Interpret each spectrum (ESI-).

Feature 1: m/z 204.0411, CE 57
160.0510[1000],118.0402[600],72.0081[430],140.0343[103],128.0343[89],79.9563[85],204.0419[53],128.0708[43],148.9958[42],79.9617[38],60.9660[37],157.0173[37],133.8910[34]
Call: Neutral losses: CO2 to 160.0510, C3H2O3 to 118.0402. Fragment formulas: 160.0510 C8H6N3O-, 118.0402 C6H4N3-. Likely formula C9H7N3O3 ([M-H]-, ion C9H6N3O3-). The spectrum may be mixed. RT 1.2 min.

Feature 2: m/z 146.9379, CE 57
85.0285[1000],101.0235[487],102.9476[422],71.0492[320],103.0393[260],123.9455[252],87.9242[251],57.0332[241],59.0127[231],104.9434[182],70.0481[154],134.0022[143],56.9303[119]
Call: Neutral losses: CO2 to 102.9476. No formula scored well. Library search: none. The spectrum may be mixed. RT 1.2 min.

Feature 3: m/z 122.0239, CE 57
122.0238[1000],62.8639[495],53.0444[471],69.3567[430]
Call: Ion formula probably C6H4NO2-. A better scan would help confirm this. Some main peaks are unassigned, so the spectrum may be mixed. RT 1.1 min.

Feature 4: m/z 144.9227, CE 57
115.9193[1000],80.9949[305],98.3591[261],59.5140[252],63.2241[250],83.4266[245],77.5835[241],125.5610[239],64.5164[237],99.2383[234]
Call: Likely inorganic or metal-containing ion. A better scan would help confirm this. RT 1.2 min.

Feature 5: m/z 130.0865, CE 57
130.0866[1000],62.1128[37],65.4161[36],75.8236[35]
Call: Ion formula probably C6H12NO2-. A better scan would help confirm this. RT 1.1 min.

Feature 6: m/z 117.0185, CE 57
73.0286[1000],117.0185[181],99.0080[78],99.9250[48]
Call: Neutral losses: CO2 to 73.0286. Main product ions: 99.0080 C4H3O3-, 73.0286 C3H5O2-. [M-H]- of C4H6O4, probably Succinic acid, O=C(O)CCC(=O)O. RT 1.1 min.
Candidates for C4H6O4 [M-H]-, with the chance of each: Succinic acid, O=C(O)CCC(=O)O 0.72; not listed 0.28

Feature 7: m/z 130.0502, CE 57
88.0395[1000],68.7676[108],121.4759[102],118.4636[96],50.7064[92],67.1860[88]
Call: Neutral losses: C2H2O to 88.0395. The ion is C5H8NO3-. A better scan would help confirm this. The spectrum may be mixed. RT 1.2 min.
Candidates for C5H9NO3 [M-H]-, with the chance of each: N-acetylalanine, CC(=O)NC(C)C(=O)O 0.20; N-Acetyl-beta-alanine, CC(=O)NCCC(=O)O 0.07; not listed 0.73

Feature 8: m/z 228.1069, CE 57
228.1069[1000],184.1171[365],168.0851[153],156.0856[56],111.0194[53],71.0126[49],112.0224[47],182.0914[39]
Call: Neutral losses: CO2 to 184.1171, C2H4O2 to 168.0851. The ion is C10H15N2O4-. The selected precursor is its M+1 isotope peak. RT 1.2 min.

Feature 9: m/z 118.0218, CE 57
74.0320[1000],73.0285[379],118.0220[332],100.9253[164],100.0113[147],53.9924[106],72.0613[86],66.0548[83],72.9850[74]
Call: Neutral losses: H2O to 100.0113, CO2 to 74.0320. Ion formula probably C4H5O4-. The selected precursor is its M+1 isotope peak. RT 1.1 min.

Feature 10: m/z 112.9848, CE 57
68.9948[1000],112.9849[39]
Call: Neutral losses: CO2 to 68.9948. [M-H]- of C2HF3O2, probably Trifluoroacetic acid, O=C(O)C(F)(F)F. A better scan would help confirm this. RT 1.1 min.
Candidates for C2HF3O2 [M-H]-, with the chance of each: Trifluoroacetic acid, O=C(O)C(F)(F)F 0.76; not listed 0.24

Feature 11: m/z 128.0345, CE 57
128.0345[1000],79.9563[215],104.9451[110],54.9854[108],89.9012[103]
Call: Ion formula probably C5H6NO3-. RT 1.1 min.

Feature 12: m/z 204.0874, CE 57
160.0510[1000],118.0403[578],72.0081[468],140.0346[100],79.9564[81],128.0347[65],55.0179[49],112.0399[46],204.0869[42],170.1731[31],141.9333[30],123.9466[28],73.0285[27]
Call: The ion is C8H14NO5-. A better scan would help confirm this. Some main peaks are unassigned, so the spectrum may be mixed. The spectrum may be mixed. RT 1.2 min.

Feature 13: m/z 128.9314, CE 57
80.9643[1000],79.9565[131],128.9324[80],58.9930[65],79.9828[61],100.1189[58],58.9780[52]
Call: Likely inorganic or metal-containing ion. RT 1.1 min.

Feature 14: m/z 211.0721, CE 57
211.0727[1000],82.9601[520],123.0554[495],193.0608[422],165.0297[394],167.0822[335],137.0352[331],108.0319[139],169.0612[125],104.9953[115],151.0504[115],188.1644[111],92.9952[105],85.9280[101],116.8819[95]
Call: Neutral losses: H2O to 193.0608, C2H2O to 169.0612, CO2 to 167.0822, C2H6O to 165.0297. No formula scored well. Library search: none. RT 1.2 min.

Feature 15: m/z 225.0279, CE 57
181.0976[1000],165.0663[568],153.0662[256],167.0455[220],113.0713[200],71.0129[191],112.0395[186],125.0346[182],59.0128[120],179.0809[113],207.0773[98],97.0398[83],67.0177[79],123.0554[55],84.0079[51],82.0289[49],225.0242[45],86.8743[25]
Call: No formula scored well. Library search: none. The spectrum may be mixed. RT 1.1 min.

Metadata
Acquired on: Thermo Q Exactive HF hybrid Orbitrap
Sample metadata: run type: pooled QC; material: Media; sample source: bacterial growth media; factor: Pool; chromatography: HILIC; ACQUITY UPLC BEH Amide (150 x 2.1mm,1.7um)
Project: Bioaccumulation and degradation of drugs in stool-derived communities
